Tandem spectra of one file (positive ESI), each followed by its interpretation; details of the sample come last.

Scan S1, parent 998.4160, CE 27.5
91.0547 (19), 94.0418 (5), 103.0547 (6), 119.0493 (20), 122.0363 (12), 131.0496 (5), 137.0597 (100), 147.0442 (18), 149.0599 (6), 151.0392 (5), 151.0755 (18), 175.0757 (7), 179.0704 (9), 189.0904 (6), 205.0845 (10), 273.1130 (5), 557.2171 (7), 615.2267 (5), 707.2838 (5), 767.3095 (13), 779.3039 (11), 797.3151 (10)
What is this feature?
Low-mass fragments fit 151.0755 C9H11O2+, 103.0547 C8H7+, 91.0547 C7H7+. No confident formula. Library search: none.

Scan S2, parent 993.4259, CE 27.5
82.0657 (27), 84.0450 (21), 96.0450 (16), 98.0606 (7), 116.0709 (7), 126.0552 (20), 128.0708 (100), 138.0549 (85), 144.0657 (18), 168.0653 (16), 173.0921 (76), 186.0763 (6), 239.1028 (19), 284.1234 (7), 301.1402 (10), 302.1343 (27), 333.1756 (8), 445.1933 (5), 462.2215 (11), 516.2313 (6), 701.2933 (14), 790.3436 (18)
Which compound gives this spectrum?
Tentatively CC(=O)NC1C(OC2C3COC(O3)C(NC(C)=O)C2OC(C)C(=O)NC(C)C(=O)NC(CCC(=O)NC(CCCC(N)C(=O)O)C(=O)NC(C)C(=O)NC(C)C(=O)O)C(=O)O)OC(CO)C(O)C1O or a related isomer (C40H64N8O21, [M+H]+). Class: Carboxylic acids and derivatives.
Ranked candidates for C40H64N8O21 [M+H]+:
CC(=O)NC1C(OC2C3COC(O3)C(NC(C)=O)C2OC(C)C(=O)NC(C)C(=O)NC(CCC(=O)NC(CCCC(N)C(=O)O)C(=O)NC(C)C(=O)NC(C)C(=O)O)C(=O)O)OC(CO)C(O)C1O (19%)
something else (81%)
Annotated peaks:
790.3436 C31H56N3O20+
302.1343 C12H20N3O6+
239.1028 C11H15N2O4+
186.0763 C8H12NO4+
173.0921 C7H13N2O3+
168.0653 C8H10NO3+
144.0657 C6H10NO3+
138.0549 C7H8NO2+
128.0708 C6H10NO2+
126.0552 C6H8NO2+
116.0709 C5H10NO2+
98.0606 C5H8NO+
96.0450 C5H6NO+
84.0450 C4H6NO+
82.0657 C5H8N+

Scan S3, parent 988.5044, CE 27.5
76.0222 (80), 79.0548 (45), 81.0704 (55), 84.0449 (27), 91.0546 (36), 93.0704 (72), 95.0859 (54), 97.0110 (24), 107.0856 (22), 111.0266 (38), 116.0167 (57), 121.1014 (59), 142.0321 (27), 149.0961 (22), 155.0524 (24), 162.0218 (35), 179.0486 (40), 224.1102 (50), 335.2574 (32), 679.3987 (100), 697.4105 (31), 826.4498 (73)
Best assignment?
Low-mass fragments fit 149.0961 C10H13O+, 121.1014 C9H13+, 107.0856 C8H11+, 95.0859 C7H11+, 93.0704 C7H9+, 91.0546 C7H7+, 84.0449 C4H6NO+, 81.0704 C6H9+, 79.0548 C6H7+. No confident formula. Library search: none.

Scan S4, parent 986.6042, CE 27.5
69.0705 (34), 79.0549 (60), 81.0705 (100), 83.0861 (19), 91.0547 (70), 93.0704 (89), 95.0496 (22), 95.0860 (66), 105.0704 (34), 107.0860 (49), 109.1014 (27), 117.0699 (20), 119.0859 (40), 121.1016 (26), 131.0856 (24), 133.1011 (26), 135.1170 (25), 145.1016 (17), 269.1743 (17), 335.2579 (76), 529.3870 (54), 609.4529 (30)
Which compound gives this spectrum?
Low-mass fragments fit 145.1016 C11H13+, 135.1170 C10H15+, 133.1011 C10H13+, 131.0856 C10H11+, 121.1016 C9H13+, 119.0859 C9H11+, 117.0699 C9H9+, 109.1014 C8H13+, 107.0860 C8H11+, 105.0704 C8H9+, 95.0860 C7H11+, 95.0496 C6H7O+, 93.0704 C7H9+, 91.0547 C7H7+, 83.0861 C6H11+, 81.0705 C6H9+. No confident formula. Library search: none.

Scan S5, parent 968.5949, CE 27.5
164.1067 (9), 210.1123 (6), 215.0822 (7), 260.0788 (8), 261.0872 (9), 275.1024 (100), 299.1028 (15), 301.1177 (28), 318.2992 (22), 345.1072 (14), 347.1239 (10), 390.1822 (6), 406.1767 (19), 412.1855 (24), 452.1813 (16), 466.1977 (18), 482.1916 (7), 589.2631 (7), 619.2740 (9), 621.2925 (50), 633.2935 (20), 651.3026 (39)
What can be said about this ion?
Low-mass fragments fit 164.1067 C10H14NO+. No confident formula. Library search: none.

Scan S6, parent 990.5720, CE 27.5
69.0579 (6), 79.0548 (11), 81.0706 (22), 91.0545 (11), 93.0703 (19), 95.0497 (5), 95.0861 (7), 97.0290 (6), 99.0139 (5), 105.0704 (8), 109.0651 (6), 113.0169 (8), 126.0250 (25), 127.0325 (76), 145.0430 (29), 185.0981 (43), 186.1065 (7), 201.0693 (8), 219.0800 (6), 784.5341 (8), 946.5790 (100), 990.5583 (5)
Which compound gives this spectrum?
Low-mass fragments fit 109.0651 C7H9O+, 105.0704 C8H9+, 97.0290 C5H5O2+, 95.0861 C7H11+, 93.0703 C7H9+, 91.0545 C7H7+, 79.0548 C6H7+. No confident formula. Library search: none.

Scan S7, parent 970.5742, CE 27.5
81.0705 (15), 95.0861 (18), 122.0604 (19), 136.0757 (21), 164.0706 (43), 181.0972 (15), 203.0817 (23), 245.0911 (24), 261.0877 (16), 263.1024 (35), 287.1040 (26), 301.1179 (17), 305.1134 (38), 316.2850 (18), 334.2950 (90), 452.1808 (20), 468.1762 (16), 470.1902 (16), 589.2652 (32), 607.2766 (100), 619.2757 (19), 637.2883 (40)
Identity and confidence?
Low-mass fragments fit 136.0757 C8H10NO+, 122.0604 C7H8NO+, 95.0861 C7H11+, 81.0705 C6H9+. No confident formula. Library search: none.

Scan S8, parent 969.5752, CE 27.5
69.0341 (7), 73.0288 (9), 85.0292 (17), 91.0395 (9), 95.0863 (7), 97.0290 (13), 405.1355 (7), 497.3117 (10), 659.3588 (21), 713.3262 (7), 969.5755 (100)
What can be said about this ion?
Ion C49H86NaO17+, likely [M+Na]+ of C49H86O17; structure open.
Annotated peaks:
969.5755 C49H86NaO17+ (precursor)
497.3117 C27H45O8+
97.0290 C5H5O2+
95.0863 C7H11+
91.0395 C3H7O3+
85.0292 C4H5O2+
73.0288 C3H5O2+
69.0341 C4H5O+

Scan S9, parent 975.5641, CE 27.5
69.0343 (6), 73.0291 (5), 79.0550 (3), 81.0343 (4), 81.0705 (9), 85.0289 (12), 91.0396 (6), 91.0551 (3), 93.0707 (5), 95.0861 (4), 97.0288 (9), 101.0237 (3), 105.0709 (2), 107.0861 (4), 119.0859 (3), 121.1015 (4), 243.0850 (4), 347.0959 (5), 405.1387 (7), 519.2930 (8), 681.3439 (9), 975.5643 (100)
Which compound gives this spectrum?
Low-mass fragments fit 121.1015 C9H13+, 119.0859 C9H11+, 107.0861 C8H11+, 101.0237 C4H5O3+, 97.0288 C5H5O2+, 95.0861 C7H11+, 91.0396 C3H7O3+, 85.0289 C4H5O2+, 81.0705 C6H9+. No confident formula. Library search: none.

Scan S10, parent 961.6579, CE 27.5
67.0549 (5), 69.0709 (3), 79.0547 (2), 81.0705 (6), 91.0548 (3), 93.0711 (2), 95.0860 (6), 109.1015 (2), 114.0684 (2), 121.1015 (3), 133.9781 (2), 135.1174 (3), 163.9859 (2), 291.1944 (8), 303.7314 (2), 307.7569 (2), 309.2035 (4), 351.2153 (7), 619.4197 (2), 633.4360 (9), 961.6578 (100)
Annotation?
Low-mass fragments fit 135.1174 C10H15+, 121.1015 C9H13+, 109.1015 C8H13+, 95.0860 C7H11+, 91.0548 C7H7+, 79.0547 C6H7+. No confident formula. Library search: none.

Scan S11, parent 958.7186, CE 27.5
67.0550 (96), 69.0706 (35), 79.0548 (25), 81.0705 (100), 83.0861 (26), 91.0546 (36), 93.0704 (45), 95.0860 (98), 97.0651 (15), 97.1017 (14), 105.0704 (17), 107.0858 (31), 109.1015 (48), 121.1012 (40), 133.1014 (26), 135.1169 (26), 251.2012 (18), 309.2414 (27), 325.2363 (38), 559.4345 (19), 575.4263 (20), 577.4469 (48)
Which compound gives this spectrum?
Low-mass fragments fit 135.1169 C10H15+, 133.1014 C10H13+, 121.1012 C9H13+, 109.1015 C8H13+, 107.0858 C8H11+, 105.0704 C8H9+, 97.1017 C7H13+, 97.0651 C6H9O+, 95.0860 C7H11+, 93.0704 C7H9+, 91.0546 C7H7+, 83.0861 C6H11+, 81.0705 C6H9+, 79.0548 C6H7+. No confident formula. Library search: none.

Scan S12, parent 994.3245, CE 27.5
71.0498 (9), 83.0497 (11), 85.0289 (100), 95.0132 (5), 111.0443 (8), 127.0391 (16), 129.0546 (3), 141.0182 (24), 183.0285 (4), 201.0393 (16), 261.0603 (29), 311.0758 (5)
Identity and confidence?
Ion formula probably C38H60NO29+.
Annotated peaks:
311.0758 C14H15O8+
261.0603 C10H13O8+
201.0393 C8H9O6+
141.0182 C6H5O4+
127.0391 C6H7O3+
111.0443 C6H7O2+
95.0132 C5H3O2+
85.0289 C4H5O2+
83.0497 C5H7O+
71.0498 C4H7O+

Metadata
Species named by the depositors: Ginkgo biloba
Instrument: Q Exactive
Study: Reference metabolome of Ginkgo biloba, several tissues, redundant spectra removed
